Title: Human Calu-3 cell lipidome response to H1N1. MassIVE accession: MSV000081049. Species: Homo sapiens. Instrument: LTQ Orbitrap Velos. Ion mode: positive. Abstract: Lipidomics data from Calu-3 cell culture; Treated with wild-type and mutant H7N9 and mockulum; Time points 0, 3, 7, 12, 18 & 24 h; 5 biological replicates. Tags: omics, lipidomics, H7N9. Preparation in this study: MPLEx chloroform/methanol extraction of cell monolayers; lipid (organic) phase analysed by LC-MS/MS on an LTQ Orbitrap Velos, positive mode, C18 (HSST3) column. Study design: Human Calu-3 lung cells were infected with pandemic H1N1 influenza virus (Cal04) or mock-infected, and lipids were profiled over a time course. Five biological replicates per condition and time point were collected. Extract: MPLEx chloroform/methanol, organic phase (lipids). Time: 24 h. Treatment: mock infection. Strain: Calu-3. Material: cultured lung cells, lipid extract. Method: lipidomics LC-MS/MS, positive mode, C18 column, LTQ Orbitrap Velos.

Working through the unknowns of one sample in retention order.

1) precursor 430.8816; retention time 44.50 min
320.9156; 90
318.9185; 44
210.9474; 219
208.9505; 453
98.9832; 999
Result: Likely inorganic or metal-containing ion. Confidence 0.80.

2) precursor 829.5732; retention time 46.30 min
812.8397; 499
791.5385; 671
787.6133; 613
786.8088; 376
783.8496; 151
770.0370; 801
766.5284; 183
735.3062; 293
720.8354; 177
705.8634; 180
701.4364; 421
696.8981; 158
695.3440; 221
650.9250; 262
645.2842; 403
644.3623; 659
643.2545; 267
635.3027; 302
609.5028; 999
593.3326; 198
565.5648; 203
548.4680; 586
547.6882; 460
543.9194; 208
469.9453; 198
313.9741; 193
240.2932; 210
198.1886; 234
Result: Tentative composition C42H83N2NaO10P+. Another ion of the same compound would help confirm this.

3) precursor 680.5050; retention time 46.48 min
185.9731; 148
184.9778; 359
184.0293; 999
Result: Likely inorganic or metal-containing ion. This scan alone may not settle the call. Confidence 0.78.

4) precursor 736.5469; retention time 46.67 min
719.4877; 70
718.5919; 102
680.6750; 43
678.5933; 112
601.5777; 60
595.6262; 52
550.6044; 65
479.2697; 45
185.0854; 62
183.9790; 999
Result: Tentative composition C39H79NO9P+. This scan alone may not settle the call. Confidence 0.71.
Annotated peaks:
- 601.5777: C37H77O5+ (loss of C2H2NO4P)

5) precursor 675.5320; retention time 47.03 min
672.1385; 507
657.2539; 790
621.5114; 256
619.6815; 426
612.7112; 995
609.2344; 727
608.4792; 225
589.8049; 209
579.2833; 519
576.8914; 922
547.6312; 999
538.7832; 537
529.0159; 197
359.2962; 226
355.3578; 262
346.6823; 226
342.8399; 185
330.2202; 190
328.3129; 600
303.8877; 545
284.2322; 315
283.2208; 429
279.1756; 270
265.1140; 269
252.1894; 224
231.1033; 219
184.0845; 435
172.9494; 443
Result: Composition C43H72NaO4+; not identified further. Another ion of the same compound would help confirm this. Much of the strong signal is not assigned to this ion.

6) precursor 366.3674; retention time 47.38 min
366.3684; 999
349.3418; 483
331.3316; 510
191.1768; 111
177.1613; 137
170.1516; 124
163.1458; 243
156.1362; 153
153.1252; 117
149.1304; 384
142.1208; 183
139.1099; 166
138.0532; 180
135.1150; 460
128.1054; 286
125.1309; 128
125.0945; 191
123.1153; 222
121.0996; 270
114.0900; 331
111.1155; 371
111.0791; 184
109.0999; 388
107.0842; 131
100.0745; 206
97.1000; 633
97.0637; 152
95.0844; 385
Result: Neutral losses: NH3 to 349.3418, H2O + NH3 to 331.3316.

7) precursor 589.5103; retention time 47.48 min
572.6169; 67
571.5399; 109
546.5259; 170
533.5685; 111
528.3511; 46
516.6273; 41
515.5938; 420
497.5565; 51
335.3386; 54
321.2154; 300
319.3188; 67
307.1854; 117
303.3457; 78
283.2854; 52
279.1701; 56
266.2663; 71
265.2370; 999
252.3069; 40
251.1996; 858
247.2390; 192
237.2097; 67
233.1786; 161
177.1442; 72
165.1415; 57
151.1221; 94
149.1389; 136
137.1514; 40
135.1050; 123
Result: Fragments with one fitting formula: 151.1221 C9H15N2+, 149.1389 C5H17N4O+.

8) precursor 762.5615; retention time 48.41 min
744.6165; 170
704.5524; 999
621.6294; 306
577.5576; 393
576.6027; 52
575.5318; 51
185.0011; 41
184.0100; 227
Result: Tentative composition C41H81NO9P+. This scan alone may not settle the call.

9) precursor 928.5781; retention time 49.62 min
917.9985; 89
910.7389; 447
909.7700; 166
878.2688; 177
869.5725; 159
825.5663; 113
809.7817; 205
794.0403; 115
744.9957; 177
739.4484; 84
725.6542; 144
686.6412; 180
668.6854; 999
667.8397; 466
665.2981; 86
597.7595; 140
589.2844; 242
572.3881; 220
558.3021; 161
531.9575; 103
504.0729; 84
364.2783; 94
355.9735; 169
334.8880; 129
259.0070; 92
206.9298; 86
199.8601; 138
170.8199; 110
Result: Tentative composition C52H82NO13+. This scan alone may not settle the call. Much of the strong signal is not assigned to this ion.

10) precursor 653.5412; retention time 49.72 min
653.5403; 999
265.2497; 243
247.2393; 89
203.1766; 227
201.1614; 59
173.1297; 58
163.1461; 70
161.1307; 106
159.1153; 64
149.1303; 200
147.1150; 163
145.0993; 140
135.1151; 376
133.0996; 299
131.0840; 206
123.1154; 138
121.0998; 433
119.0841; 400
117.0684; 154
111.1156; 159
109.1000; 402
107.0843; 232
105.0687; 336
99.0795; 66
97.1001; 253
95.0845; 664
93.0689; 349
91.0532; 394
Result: Tentative composition C43H71O4+. The selected precursor is its M+2 isotope peak.

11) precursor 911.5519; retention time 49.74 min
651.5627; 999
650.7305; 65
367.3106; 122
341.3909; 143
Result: Tentative composition C52H79O13+. Another ion of the same compound would help confirm this. Much of the strong signal is not assigned to this ion.

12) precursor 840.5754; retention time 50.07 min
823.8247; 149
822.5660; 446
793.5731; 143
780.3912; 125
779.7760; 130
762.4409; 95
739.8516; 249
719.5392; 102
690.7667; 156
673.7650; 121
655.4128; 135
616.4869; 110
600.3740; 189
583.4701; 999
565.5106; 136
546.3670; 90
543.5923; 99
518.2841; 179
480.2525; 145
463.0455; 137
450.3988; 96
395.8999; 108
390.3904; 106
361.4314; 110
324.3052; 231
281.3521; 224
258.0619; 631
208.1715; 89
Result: Tentative composition C46H83NO10P+. Confidence 0.60.
Annotated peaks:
- 258.0619: C10H12NO7+
- 480.2525: C25H39NO6P+
- 616.4869: C38H67NO3P+
- 719.5392: C43H76O6P+ (loss of C3H7NO4)
- 822.5660: C46H81NO9P+ (loss of H2O)

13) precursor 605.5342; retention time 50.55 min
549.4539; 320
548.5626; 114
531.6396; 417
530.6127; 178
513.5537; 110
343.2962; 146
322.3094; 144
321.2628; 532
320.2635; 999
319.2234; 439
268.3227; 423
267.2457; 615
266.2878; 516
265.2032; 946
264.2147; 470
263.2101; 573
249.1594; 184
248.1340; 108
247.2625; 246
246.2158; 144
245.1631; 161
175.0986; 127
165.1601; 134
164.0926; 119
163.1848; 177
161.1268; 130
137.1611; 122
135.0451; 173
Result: No confident match or formula.

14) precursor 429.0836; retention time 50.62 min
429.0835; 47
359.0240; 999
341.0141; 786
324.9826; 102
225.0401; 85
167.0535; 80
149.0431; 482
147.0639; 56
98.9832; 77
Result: Probably not a sample metabolite as such: magnesium adduct ion, MgC18H19N3O6S+. Confidence 0.51.

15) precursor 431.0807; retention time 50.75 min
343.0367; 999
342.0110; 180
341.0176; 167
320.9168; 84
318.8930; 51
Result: Likely inorganic or metal-containing ion. This scan alone may not settle the call. Confidence 0.75.

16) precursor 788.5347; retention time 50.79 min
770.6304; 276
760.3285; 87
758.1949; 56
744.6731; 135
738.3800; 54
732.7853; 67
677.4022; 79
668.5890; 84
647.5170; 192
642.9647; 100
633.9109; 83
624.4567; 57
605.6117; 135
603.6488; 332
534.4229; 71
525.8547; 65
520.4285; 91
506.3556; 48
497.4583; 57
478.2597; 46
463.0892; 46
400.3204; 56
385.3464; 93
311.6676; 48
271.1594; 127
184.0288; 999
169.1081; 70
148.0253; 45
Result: Neutral losses: C2H8NO4P to 647.5170. Fragments with one fitting formula: 169.1081 C7H13N4O+.

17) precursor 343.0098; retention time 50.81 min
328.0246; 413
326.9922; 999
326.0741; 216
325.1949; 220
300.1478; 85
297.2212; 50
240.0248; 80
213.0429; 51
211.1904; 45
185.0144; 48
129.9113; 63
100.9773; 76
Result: Likely inorganic or metal-containing ion. This scan alone may not settle the call. Confidence 0.77.

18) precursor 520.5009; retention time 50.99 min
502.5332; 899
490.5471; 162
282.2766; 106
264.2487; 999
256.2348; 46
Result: Tentative composition C34H64NO2+. The selected precursor is its M+2 isotope peak.

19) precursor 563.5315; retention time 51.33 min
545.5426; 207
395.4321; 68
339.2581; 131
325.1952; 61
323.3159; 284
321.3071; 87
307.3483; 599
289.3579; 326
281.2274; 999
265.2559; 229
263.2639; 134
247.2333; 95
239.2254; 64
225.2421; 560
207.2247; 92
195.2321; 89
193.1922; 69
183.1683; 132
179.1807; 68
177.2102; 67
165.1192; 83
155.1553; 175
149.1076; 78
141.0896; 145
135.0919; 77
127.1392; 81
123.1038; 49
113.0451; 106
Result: Fragments with one fitting formula: 149.1076 C9H13N2+, 135.0919 C8H11N2+.
